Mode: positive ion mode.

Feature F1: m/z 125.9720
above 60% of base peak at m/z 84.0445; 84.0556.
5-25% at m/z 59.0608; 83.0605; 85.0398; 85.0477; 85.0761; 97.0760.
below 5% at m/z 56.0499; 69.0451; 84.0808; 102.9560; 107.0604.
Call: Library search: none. Formula: undetermined. Eluted at 767 s.

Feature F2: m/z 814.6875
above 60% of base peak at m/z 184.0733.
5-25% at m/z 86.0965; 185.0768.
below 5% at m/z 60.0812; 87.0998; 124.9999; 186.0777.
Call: [M+H]+ of SM 42:2;O2, C47H93N2O6P. The selected precursor is its M+1 isotope peak. (p = 0.93). Eluted at 768 s.

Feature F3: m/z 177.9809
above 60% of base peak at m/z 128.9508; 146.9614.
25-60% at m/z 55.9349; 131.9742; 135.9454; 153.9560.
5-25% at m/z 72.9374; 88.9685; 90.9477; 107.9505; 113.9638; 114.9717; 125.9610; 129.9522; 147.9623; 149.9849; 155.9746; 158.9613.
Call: Reads as inorganic or metal-containing ion. (p = 0.80). Eluted at 813 s.

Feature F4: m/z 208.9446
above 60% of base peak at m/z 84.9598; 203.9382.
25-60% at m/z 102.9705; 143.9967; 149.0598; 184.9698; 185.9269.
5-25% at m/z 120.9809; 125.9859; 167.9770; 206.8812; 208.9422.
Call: Reads as inorganic or metal-containing ion. (p = 0.80). Eluted at 855 s.

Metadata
Instrument: Q Exactive
Run type: pooled QC
Method: Kinetex 1.7 um C18
Data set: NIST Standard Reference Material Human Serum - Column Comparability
